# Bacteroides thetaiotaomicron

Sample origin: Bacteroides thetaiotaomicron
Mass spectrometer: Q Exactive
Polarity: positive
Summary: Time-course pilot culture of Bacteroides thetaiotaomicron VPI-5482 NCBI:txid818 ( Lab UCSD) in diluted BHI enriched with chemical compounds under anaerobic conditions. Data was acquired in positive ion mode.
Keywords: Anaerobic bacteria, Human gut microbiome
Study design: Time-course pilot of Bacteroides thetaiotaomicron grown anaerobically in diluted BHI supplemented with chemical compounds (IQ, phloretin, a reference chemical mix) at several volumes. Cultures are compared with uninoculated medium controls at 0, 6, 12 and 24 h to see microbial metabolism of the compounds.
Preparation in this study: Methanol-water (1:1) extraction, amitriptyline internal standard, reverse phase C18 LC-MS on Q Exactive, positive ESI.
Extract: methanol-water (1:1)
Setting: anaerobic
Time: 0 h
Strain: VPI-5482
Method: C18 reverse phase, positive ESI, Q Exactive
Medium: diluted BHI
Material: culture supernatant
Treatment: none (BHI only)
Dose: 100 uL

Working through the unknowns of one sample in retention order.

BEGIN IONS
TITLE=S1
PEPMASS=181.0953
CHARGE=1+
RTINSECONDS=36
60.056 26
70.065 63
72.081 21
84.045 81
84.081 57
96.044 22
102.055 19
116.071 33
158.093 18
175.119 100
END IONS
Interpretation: Ion formula probably C9H13N2O2+. Estimated probability 0.73.
Annotated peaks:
- 116.071 C5H10NO2+ (C4H3N lost)
- 102.055 C4H8NO2+ (C5H5N lost)
- 96.044 C5H6NO+ (C4H7NO lost)
- 84.081 C5H10N+ (C4H3NO2 lost)
- 84.045 C4H6NO+ (C5H7NO lost)
- 72.081 C4H10N+
- 70.065 C4H8N+

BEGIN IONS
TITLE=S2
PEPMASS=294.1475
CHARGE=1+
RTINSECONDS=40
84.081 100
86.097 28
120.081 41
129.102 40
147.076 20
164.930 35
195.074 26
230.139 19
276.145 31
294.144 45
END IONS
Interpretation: Low-mass fragments fit 147.076 C5H11N2O3+, 129.102 C6H13N2O+, 120.081 C8H10N+, 86.097 C5H12N+, 84.081 C5H10N+.

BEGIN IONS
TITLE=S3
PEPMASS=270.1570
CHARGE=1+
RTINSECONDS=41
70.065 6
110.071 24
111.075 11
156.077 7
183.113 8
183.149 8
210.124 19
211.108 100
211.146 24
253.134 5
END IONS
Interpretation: Ranked ion formulas (unconfirmed): C11H20N5O3+ (66% of fragment height). The first would be C11H19N5O3 as [M+H]+. Assuming C11H20N5O3+: main product ions: 211.108 C10H15N2O3+, 210.124 C10H16N3O2+, 183.149 C10H19N2O+, 183.113 C9H15N2O2+, 156.077 C6H10N3O2+, 110.071 C5H8N3+, 70.065 C4H8N+.

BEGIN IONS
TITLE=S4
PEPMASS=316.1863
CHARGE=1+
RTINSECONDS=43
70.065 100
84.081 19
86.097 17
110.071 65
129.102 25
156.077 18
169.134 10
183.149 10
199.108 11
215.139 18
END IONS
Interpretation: Ranked ion formulas (unconfirmed): C14H26N3O5+ (97% of fragment height). The first would be C14H25N3O5 as [M+H]+. Assuming C14H26N3O5+: fragment formulas: 215.139 C10H19N2O3+, 199.108 C9H15N2O3+, 183.149 C10H19N2O+, 169.134 C9H17N2O+, 156.077 C6H10N3O2+, 129.102 C6H13N2O+, 110.071 C5H8N3+, 86.097 C5H12N+, 84.081 C5H10N+, 70.065 C4H8N+.

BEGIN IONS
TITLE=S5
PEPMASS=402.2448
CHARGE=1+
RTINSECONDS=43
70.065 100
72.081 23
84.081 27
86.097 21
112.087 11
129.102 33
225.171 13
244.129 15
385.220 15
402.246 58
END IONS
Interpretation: Ranked ion formulas (unconfirmed): C16H32N7O5+ (96% of fragment height). Low-mass fragments fit 129.102 C6H13N2O+, 112.087 C5H10N3+, 86.097 C5H12N+, 84.081 C5H10N+, 72.081 C4H10N+, 70.065 C4H8N+.

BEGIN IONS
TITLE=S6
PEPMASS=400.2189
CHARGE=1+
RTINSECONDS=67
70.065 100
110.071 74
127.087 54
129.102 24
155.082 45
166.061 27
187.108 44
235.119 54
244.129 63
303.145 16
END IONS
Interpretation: Likely formula C17H29N5O6 ([M+H]+, ion C17H30N5O6+). Estimated probability 0.86.
Annotated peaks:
- 303.145 C15H19N4O3+ (C2H11NO3 lost)
- 244.129 C10H18N3O4+
- 235.119 C11H15N4O2+
- 187.108 C8H15N2O3+
- 166.061 C7H8N3O2+
- 155.082 C7H11N2O2+
- 129.102 C6H13N2O+
- 127.087 C6H11N2O+
- 110.071 C5H8N3+
- 70.065 C4H8N+
Possible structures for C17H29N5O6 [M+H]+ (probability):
- CC(NC(=O)C1CCCN1C(=O)CNC(=O)C(NC(=O)CN)C(C)C)C(=O)O (in silico): 15%
- none of these: 85%

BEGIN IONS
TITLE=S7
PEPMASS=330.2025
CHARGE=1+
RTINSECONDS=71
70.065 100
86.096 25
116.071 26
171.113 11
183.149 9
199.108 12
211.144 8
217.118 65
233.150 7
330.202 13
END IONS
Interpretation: Tentatively Ile-Pro-Thr, CCC(C)C(N)C(=O)N1CCCC1C(=O)NC(C(=O)O)C(C)O or a related isomer (C15H27N3O5, [M+H]+). Class: Carboxylic acids and derivatives. Estimated probability 0.60.
Annotated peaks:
- 330.202 precursor
- 233.150 C10H21N2O4+ (C5H7NO lost)
- 217.118 C9H17N2O4+
- 211.144 C11H19N2O2+
- 199.108 C9H15N2O3+
- 183.149 C10H19N2O+
- 171.113 C8H15N2O2+
- 116.071 C5H10NO2+
- 86.096 C5H12N+
- 70.065 C4H8N+
Possible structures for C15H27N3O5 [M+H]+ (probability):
- Ile-Pro-Thr, CCC(C)C(N)C(=O)N1CCCC1C(=O)NC(C(=O)O)C(C)O: 60%
- Leu-Pro-Thr, CC(C)CC(N)C(=O)N1CCCC1C(=O)NC(C(=O)O)C(C)O: 12%
- none of these: 28%

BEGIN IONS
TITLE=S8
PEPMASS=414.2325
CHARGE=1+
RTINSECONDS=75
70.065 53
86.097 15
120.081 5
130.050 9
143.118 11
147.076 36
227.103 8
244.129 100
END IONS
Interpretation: Low-mass fragments fit 147.076 C5H11N2O3+, 143.118 C7H15N2O+, 130.050 C5H8NO3+, 120.081 C8H10N+, 86.097 C5H12N+, 70.065 C4H8N+.

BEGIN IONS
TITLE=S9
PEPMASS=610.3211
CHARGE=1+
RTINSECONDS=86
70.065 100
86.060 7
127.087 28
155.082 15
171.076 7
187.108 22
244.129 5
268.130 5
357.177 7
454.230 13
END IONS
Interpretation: Ion formula probably C27H44N7O9+. Class: Polypeptides. Estimated probability 0.72.
Annotated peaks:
- 454.230 C20H32N5O7+
- 357.177 C15H25N4O6+
- 244.129 C10H18N3O4+
- 187.108 C8H15N2O3+
- 171.076 C7H11N2O3+
- 155.082 C7H11N2O2+
- 127.087 C6H11N2O+
- 86.060 C4H8NO+
- 70.065 C4H8N+

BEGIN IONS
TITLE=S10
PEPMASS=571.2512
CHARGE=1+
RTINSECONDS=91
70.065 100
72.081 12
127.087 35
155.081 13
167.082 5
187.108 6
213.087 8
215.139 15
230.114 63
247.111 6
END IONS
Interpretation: Ranked ion formulas (unconfirmed): C27H35N6O8+ (100% of fragment height). Low-mass fragments fit 167.082 C8H11N2O2+, 155.081 C7H11N2O2+, 127.087 C6H11N2O+, 72.081 C4H10N+, 70.065 C4H8N+.

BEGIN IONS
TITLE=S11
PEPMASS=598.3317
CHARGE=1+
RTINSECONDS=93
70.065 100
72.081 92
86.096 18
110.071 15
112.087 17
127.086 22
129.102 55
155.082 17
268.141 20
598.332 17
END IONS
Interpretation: Likely formula C25H43N9O8 ([M+H]+, ion C25H44N9O8+). Estimated probability 0.85.
Annotated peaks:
- 598.332 precursor
- 268.141 C11H18N5O3+
- 155.082 C7H11N2O2+
- 129.102 C6H13N2O+
- 127.086 C6H11N2O+
- 112.087 C5H10N3+
- 110.071 C5H8N3+
- 86.096 C5H12N+
- 72.081 C4H10N+
- 70.065 C4H8N+
Possible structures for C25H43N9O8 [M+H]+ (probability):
- CC(C)C(NC(=O)CNC(=O)C(CCCNC(=N)N)NC(=O)C1CCC(=O)N1)C(=O)NC(C(=O)NCC(=O)O)C(C)C (in silico): 12%
- none of these: 88%

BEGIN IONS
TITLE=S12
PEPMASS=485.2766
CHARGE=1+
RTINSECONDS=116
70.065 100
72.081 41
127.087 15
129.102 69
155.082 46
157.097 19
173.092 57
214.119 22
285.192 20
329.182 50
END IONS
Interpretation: Ranked ion formulas (unconfirmed): C26H37N4O5+ (100% of fragment height). Low-mass fragments fit 173.092 C7H13N2O3+, 157.097 C7H13N2O2+, 155.082 C7H11N2O2+, 129.102 C6H13N2O+, 127.087 C6H11N2O+, 72.081 C4H10N+, 70.065 C4H8N+.

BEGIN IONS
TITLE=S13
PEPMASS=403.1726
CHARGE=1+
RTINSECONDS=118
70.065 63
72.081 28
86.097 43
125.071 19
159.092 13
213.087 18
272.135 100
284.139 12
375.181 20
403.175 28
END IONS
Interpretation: Ranked ion formulas (unconfirmed): C18H23N6O5+ (94% of fragment height). Low-mass fragments fit 159.092 C10H11N2+, 125.071 C6H9N2O+, 86.097 C5H12N+, 72.081 C4H10N+, 70.065 C4H8N+.

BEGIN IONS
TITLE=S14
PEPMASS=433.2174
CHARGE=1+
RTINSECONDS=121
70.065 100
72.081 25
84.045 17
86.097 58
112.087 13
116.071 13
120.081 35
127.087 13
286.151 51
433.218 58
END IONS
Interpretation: Likely formula C20H28N6O5 ([M+H]+, ion C20H29N6O5+). Estimated probability 0.81.
Annotated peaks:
- 433.218 precursor
- 286.151 C11H20N5O4+
- 127.087 C6H11N2O+
- 120.081 C8H10N+
- 116.071 C5H10NO2+
- 112.087 C5H10N3+
- 86.097 C5H12N+
- 84.045 C4H6NO+
- 72.081 C4H10N+
- 70.065 C4H8N+
Possible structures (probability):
- N=C(N)NCCCC(NC(=O)C1CCC(=O)N1)C(=O)NC(Cc1ccccc1)C(=O)O as [M+H]+ (in silico): 16%
- Glu-Arg-Phe, NC(N)=NCCCC(NC(=O)C(N)CCC(=O)O)C(=O)NC(Cc1ccccc1)C(=O)O as [M+H-H2O]+: 5%
- none of these: 79%

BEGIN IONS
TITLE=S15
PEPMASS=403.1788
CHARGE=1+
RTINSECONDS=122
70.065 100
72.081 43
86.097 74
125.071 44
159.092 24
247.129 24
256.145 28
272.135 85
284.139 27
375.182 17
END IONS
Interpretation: Low-mass fragments fit 159.092 C10H11N2+, 125.071 C6H9N2O+, 86.097 C5H12N+, 72.081 C4H10N+, 70.065 C4H8N+.

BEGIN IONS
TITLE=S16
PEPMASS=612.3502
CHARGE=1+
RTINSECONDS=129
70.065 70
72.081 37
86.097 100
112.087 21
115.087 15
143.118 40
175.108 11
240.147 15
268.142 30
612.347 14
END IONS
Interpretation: Likely formula C26H45N9O8 ([M+H]+, ion C26H46N9O8+). Estimated probability 0.76.
Annotated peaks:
- 612.347 precursor
- 268.142 C13H20N2O4+•
- 175.108 C7H15N2O3+
- 143.118 C7H15N2O+
- 115.087 C5H11N2O+
- 112.087 C5H10N3+
- 86.097 C5H12N+
- 72.081 C4H10N+
- 70.065 C4H8N+

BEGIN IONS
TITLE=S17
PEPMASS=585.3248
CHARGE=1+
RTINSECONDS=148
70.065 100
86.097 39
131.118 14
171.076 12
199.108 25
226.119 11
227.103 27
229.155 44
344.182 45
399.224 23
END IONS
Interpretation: Ion formula probably C26H45N6O9+. Estimated probability 0.74.
Annotated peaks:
- 399.224 C18H31N4O6+
- 344.182 C15H26N3O6+
- 229.155 C11H21N2O3+
- 226.119 C10H16N3O3+
- 199.108 C9H15N2O3+
- 171.076 C7H11N2O3+
- 131.118 C6H15N2O+
- 86.097 C5H12N+
- 70.065 C4H8N+

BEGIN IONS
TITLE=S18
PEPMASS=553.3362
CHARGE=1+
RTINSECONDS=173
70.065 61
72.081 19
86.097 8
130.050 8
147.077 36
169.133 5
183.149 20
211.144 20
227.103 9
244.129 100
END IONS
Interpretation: Tentatively CC(C)CC(N)C(=O)N1CCCC1C(=O)NC(C(=O)N1CCCC1C(=O)NC(CCC(N)=O)C(=O)O)C(C)C or a related isomer (C26H44N6O7, [M+H]+). Estimated probability 0.55.
Annotated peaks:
- 244.129 C10H18N3O4+
- 227.103 C10H15N2O4+
- 211.144 C11H19N2O2+
- 183.149 C10H19N2O+
- 169.133 C9H17N2O+
- 147.077 C5H11N2O3+
- 130.050 C5H8NO3+
- 86.097 C5H12N+
- 72.081 C4H10N+
- 70.065 C4H8N+
Possible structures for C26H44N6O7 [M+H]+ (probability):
- CC(C)CC(N)C(=O)N1CCCC1C(=O)NC(C(=O)N1CCCC1C(=O)NC(CCC(N)=O)C(=O)O)C(C)C: 55%
- none of these: 45%

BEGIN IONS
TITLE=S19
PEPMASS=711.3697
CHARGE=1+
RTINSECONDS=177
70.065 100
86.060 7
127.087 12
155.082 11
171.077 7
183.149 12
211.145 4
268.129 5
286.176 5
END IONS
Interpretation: Likely formula C31H50N8O11 ([M+H]+, ion C31H51N8O11+). Class: Polypeptides. Estimated probability 0.86.
Annotated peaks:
- 286.176 C13H24N3O4+
- 268.129 C12H18N3O4+
- 211.145 C11H19N2O2+
- 183.149 C10H19N2O+
- 171.077 C7H11N2O3+
- 155.082 C7H11N2O2+
- 127.087 C6H11N2O+
- 86.060 C4H8NO+
- 70.065 C4H8N+

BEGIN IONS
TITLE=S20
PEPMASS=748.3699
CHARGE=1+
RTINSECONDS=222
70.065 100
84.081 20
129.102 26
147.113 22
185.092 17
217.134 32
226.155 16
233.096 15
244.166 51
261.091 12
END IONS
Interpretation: Likely CSCCC(NC(=O)C(N)CCC(=O)O)C(=O)N1CCCC1C(=O)NC(Cc1ccccc1)C(=O)N1CCCC1C(=O)NC(CCCCN)C(=O)O or a close isomer (C35H53N7O9S, [M+H]+). Class: Polypeptides. Estimated probability 0.78.
Annotated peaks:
- 244.166 C11H22N3O3+
- 226.155 C11H20N3O2+
- 217.134 C13H17N2O+
- 185.092 C8H13N2O3+
- 147.113 C6H15N2O2+
- 129.102 C6H13N2O+
- 84.081 C5H10N+
- 70.065 C4H8N+
Possible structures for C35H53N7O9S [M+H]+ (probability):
- CSCCC(NC(=O)C(N)CCC(=O)O)C(=O)N1CCCC1C(=O)NC(Cc1ccccc1)C(=O)N1CCCC1C(=O)NC(CCCCN)C(=O)O: 78%
- none of these: 22%

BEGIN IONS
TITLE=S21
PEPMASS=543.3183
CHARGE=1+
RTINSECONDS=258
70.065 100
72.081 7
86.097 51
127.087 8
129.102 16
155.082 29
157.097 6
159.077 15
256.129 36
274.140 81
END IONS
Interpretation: Ranked ion formulas (unconfirmed): C29H43N4O6+ (100% of fragment height). Low-mass fragments fit 159.077 C6H11N2O3+, 157.097 C7H13N2O2+, 155.082 C7H11N2O2+, 129.102 C6H13N2O+, 127.087 C6H11N2O+, 86.097 C5H12N+, 72.081 C4H10N+, 70.065 C4H8N+.

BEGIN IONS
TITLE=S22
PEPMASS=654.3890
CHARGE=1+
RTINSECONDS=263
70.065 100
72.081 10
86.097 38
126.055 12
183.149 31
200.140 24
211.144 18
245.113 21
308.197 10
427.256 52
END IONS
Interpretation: Low-mass fragments fit 126.055 C6H8NO2+, 86.097 C5H12N+, 72.081 C4H10N+, 70.065 C4H8N+.

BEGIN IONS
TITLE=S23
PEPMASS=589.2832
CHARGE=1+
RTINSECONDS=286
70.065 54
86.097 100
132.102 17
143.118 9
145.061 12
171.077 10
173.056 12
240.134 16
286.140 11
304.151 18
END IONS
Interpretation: Likely formula C24H40N6O11 ([M+H]+, ion C24H41N6O11+). This scan alone may not settle the call. Estimated probability 0.93.
Annotated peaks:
- 304.151 C12H22N3O6+
- 286.140 C12H20N3O5+
- 240.134 C11H18N3O3+
- 173.056 C6H9N2O4+
- 171.077 C7H11N2O3+
- 145.061 C5H9N2O3+
- 143.118 C7H15N2O+
- 132.102 C6H14NO2+
- 86.097 C5H12N+
- 70.065 C4H8N+

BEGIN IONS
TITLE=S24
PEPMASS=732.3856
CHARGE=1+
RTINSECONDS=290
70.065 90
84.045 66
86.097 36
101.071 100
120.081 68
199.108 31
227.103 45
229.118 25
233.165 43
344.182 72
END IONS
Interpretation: Ranked ion formulas (unconfirmed): C41H54N3O9+ (100% of fragment height). Low-mass fragments fit 120.081 C8H10N+, 101.071 C4H9N2O+, 86.097 C5H12N+, 84.045 C4H6NO+, 70.065 C4H8N+.

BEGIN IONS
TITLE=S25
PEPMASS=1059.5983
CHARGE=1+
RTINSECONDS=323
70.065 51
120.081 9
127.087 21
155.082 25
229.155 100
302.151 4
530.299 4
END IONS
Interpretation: Low-mass fragments fit 155.082 C7H11N2O2+, 127.087 C6H11N2O+, 120.081 C8H10N+, 70.065 C4H8N+.

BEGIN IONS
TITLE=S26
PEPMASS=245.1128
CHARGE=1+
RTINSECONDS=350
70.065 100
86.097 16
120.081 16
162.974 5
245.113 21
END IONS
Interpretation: Tentatively Prolylglutamic acid, O=C(O)CCC(NC(=O)C1CCCN1)C(=O)O or a related isomer (C10H16N2O5, [M+H]+). Class: Carboxylic acids and derivatives. Estimated probability 0.50.
Annotated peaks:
- 245.113 precursor
- 120.081 C8H10N+
- 86.097 C5H12N+
- 70.065 C4H8N+
Possible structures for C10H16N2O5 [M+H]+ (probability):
- Prolylglutamic acid, O=C(O)CCC(NC(=O)C1CCCN1)C(=O)O: 50%
- none of these: 50%

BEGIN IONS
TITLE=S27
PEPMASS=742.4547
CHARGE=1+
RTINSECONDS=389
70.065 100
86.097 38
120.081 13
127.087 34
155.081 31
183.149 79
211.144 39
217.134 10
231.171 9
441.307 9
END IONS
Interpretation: Low-mass fragments fit 155.081 C7H11N2O2+, 127.087 C6H11N2O+, 120.081 C8H10N+, 86.097 C5H12N+, 70.065 C4H8N+.

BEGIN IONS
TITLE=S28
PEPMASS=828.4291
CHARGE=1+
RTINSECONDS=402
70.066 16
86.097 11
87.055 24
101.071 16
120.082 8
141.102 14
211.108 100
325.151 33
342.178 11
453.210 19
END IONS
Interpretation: Low-mass fragments fit 141.102 C7H13N2O+, 101.071 C4H9N2O+, 87.055 C3H7N2O+, 86.097 C5H12N+, 70.066 C4H8N+.

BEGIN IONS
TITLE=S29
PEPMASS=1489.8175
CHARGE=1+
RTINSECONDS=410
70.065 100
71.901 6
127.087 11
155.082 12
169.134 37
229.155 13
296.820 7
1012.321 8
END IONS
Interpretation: Low-mass fragments fit 169.134 C9H17N2O+, 127.087 C6H11N2O+, 70.065 C4H8N+.

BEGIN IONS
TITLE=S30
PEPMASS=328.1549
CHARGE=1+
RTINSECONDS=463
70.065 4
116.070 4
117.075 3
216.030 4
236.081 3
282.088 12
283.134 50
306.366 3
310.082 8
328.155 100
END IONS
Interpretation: Likely formula C14H27NO4S ([M+Na]+, ion C14H27NNaO4S+). Class: Carboxylic acids and derivatives. This ion alone may not settle the call. Estimated probability 0.89.
Annotated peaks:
- 328.155 precursor
- 283.134 C13H24NaO3S+ (CH3NO lost)
- 216.030 C6H11NNaO4S+
- 116.070 C5H10NO2+
- 70.065 C4H8N+
